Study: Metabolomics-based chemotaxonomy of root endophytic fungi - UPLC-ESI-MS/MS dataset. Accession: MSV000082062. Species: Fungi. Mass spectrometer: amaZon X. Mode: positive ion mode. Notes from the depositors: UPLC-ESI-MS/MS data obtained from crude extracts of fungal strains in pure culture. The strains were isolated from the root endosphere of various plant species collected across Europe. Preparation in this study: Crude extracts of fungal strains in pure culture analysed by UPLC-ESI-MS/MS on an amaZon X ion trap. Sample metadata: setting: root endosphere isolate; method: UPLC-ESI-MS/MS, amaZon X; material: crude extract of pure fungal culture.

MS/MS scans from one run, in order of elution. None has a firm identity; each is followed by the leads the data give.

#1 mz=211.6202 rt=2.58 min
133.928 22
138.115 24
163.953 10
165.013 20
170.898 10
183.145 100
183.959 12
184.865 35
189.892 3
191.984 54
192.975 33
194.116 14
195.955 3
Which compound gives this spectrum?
Likely inorganic or metal-containing ion.

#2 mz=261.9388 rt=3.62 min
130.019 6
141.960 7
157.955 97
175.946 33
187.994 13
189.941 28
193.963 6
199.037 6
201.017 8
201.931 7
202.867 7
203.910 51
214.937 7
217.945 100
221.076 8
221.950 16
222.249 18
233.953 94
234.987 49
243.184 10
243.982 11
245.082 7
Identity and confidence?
Likely inorganic or metal-containing ion.

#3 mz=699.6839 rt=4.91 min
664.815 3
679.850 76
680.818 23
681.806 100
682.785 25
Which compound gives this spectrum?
Likely inorganic or metal-containing ion.

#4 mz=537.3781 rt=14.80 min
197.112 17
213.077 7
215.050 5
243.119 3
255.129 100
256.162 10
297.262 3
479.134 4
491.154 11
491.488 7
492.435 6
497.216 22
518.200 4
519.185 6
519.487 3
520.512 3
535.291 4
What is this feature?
Tentative composition C31H53O7+. Much of the strong signal is not assigned to this ion.

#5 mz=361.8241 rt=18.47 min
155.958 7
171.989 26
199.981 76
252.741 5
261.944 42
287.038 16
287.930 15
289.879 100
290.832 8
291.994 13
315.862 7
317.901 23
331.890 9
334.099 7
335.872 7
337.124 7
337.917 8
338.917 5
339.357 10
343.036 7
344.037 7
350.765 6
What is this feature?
Likely inorganic or metal-containing ion.

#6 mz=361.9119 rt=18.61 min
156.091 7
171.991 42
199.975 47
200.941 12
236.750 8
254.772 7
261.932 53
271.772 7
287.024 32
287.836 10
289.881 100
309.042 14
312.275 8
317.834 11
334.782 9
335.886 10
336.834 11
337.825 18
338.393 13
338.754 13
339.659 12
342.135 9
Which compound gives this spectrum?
Likely inorganic or metal-containing ion.

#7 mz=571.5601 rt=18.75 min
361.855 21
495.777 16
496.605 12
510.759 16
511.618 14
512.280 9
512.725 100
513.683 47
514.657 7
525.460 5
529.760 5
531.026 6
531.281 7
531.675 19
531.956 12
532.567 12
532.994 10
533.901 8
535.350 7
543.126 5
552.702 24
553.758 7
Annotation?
Likely inorganic or metal-containing ion.

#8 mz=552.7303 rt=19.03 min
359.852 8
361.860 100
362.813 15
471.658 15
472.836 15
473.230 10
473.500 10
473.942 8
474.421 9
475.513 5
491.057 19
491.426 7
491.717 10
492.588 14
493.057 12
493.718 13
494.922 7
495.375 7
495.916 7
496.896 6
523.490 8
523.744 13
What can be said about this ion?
Likely inorganic or metal-containing ion.
